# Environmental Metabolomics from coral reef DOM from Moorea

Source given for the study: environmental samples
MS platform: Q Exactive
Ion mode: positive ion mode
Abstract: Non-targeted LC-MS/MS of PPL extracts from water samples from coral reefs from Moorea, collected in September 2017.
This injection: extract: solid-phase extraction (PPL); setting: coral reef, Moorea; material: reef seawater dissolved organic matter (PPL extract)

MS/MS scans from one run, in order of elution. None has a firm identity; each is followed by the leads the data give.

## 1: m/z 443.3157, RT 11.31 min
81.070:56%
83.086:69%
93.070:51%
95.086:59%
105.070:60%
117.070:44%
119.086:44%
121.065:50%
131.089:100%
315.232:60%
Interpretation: Composition C28H43O4+; not identified further. This scan alone may not settle the call. Estimated probability 0.96.
Fragment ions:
  81.070: C6H9+
  83.086: C6H11+
  93.070: C7H9+
  95.086: C7H11+
  105.070: C8H9+
  117.070: C9H9+
  119.086: C9H11+
  121.065: C8H9O+
  315.232: C21H31O2+

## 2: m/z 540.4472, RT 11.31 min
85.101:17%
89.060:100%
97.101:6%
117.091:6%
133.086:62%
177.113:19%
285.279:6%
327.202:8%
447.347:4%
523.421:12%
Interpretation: Tentatively CCCCCCCCCCCCCCOCCOCCOCCOCCOCCOCCOCCO or a related isomer (C28H58O8, [M+NH4]+). Class: Organooxygen compounds. Estimated probability 0.53.
Structure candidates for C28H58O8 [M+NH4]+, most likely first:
  CCCCCCCCCCCCCCOCCOCCOCCOCCOCCOCCOCCO 0.53
  not listed 0.47
Fragment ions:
  85.101: C6H13+
  97.101: C7H13+
  117.091: C6H13O2+
  285.279: C18H37O2+
  327.202: C14H31O8+
  523.421: C28H59O8+ loss of NH3

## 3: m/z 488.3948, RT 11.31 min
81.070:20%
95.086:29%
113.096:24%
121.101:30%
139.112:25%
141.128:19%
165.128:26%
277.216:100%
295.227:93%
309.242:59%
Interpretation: Ion formula probably C27H54NO6+. This ion alone may not settle the call. Estimated probability 0.72.
Fragment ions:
  81.070: C6H9+
  95.086: C7H11+
  113.096: C7H13O+
  121.101: C9H13+
  139.112: C9H15O+
  141.128: C9H17O+
  165.128: C11H17O+

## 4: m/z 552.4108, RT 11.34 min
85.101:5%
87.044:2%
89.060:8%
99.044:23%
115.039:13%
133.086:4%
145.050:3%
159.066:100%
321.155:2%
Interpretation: Likely formula C28H54O9 ([M+NH4]+, ion C28H58NO9+). Estimated probability 0.90.
Structure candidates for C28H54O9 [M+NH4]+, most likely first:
  CCCCCCCCCCCCCOCCOCCOCCOCCOCCOC(=O)CCC(=O)OC (in silico) 0.14
  CCCCCCCCCCCCCOCCOCCOCCOCCOCCOC(=O)CCCC(=O)O (in silico) 0.03
  not listed 0.83
Fragment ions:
  85.101: C6H13+
  89.060: C4H9O2+
  99.044: C5H7O2+
  115.039: C5H7O3+
  159.066: C7H11O4+

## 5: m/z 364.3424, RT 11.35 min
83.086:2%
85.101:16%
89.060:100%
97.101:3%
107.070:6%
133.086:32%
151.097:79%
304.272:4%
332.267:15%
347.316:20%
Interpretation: Tentatively 2-[2-(2-tetradecoxyethoxy)ethoxy]ethanol, CCCCCCCCCCCCCCOCCOCCOCCO or a related isomer (C20H42O4, [M+NH4]+). Estimated probability 0.61.
Structure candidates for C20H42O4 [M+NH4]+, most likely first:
  2-[2-(2-tetradecoxyethoxy)ethoxy]ethanol, CCCCCCCCCCCCCCOCCOCCOCCO 0.61
  not listed 0.39
Fragment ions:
  85.101: C6H13+
  107.070: C4H11O3+
  151.097: C6H15O4+
  347.316: C20H43O4+ loss of NH3

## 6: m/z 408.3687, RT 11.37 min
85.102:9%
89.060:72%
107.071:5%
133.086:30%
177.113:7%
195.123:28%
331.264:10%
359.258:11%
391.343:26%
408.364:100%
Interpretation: Mass differences fit NH3 to 391.343. Small ions: 133.086 C6H13O3+, 107.071 C4H11O3+, 89.060 C4H9O2+, 85.102 C6H13+.

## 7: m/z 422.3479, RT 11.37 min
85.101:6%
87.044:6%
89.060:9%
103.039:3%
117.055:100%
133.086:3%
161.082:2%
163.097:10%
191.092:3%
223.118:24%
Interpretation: Tentatively methyl 2-[2-[2-(2-tridecoxyethoxy)ethoxy]ethoxy]acetate, CCCCCCCCCCCCCOCCOCCOCCOCC(=O)OC or a related isomer (C22H44O6, [M+NH4]+). Class: Carboxylic acids and derivatives. Estimated probability 0.62.
Structure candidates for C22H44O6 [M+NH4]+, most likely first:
  methyl 2-[2-[2-(2-tridecoxyethoxy)ethoxy]ethoxy]acetate, CCCCCCCCCCCCCOCCOCCOCCOCC(=O)OC 0.62
  not listed 0.38
Fragment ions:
  85.101: C6H13+
  87.044: C4H7O2+
  117.055: C5H9O3+
  163.097: C7H15O4+
  223.118: C9H19O6+

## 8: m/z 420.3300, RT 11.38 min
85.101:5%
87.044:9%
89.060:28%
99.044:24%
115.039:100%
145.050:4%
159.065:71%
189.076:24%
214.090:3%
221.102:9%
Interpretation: Small ions: 159.065 C7H11O4+, 115.039 C5H7O3+, 99.044 C5H7O2+, 89.060 C4H9O2+, 87.044 C4H7O2+, 85.101 C6H13+.

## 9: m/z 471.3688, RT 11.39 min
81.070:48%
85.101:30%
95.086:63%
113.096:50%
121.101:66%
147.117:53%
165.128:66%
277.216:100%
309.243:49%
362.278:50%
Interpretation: Formula candidates: C27H51O6+ 0.66. If right, neutral C27H50O6, [M+H]+. Under C27H51O6+: peaks explained: 309.243 C19H33O3+, 165.128 C11H17O+, 147.117 C11H15+, 121.101 C9H13+, 113.096 C7H13O+, 95.086 C7H11+, 85.101 C6H13+, 81.070 C6H9+.

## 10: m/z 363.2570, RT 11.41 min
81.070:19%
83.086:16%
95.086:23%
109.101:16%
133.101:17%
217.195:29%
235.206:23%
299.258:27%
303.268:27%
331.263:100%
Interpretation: Small ions: 133.101 C10H13+, 109.101 C8H13+, 95.086 C7H11+, 83.086 C6H11+, 81.070 C6H9+.

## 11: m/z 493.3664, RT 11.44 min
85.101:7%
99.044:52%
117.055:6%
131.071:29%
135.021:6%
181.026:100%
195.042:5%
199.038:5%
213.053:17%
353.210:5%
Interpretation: Formula candidates: C26H54O6P+ 0.73. If right, neutral C26H53O6P, [M+H]+. Under C26H54O6P+: fragment formulas: 353.210 C16H34O6P+, 213.053 C6H14O6P+, 199.038 C5H12O6P+, 195.042 C6H12O5P+, 181.026 C5H10O5P+, 135.021 C4H8O3P+, 131.071 C6H11O3+, 117.055 C5H9O3+, 99.044 C5H7O2+, 85.101 C6H13+.

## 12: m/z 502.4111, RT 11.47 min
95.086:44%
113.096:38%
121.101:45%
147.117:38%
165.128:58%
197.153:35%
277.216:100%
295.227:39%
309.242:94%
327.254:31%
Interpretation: Ion formula probably C28H56NO6+. This ion alone may not settle the call. Estimated probability 0.79.
Fragment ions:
  95.086: C7H11+
  113.096: C7H13O+
  121.101: C9H13+
  147.117: C11H15+
  165.128: C11H17O+
  197.153: C12H21O2+
  327.254: C19H35O4+

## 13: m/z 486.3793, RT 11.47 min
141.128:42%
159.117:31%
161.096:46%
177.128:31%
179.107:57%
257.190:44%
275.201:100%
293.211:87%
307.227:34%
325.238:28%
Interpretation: Likely formula C27H48O6 ([M+NH4]+, ion C27H52NO6+). This scan alone may not settle the call. Estimated probability 0.91.
Fragment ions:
  141.128: C9H17O+
  159.117: C12H15+
  161.096: C11H13O+
  177.128: C12H17O+
  179.107: C11H15O2+
  257.190: C18H25O+
  325.238: C19H33O4+

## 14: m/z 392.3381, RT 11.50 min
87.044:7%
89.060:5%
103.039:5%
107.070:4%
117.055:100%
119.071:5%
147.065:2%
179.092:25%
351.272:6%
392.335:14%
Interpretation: Likely formula C21H42O5 ([M+NH4]+, ion C21H46NO5+). Estimated probability 0.87.
Structure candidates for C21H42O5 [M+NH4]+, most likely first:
  CCCCCCCCCCCCCCOCCOCCOCC(=O)OC (in silico) 0.17
  not listed 0.83
Fragment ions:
  87.044: C4H7O2+
  103.039: C4H7O3+
  107.070: C4H11O3+
  117.055: C5H9O3+
  119.071: C5H11O3+
  179.092: C7H15O5+
  392.335: C21H46NO5+ (precursor)

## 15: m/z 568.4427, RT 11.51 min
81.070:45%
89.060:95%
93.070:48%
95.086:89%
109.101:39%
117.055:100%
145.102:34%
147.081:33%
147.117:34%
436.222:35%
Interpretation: Likely formula C29H58O9 ([M+NH4]+, ion C29H62NO9+). Class: Carboxylic acids and derivatives. This scan alone may not settle the call. Estimated probability 0.92.
Structure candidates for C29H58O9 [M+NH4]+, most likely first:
  CCCCCCCCCCCCCCOCCOCCOCCOCCOCCOCCOCC(=O)OC (in silico) 0.19
  not listed 0.81
Fragment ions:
  81.070: C6H9+
  89.060: C4H9O2+
  93.070: C7H9+
  95.086: C7H11+
  109.101: C8H13+
  117.055: C5H9O3+
  145.102: C11H13+
  147.081: C10H11O+
  147.117: C11H15+
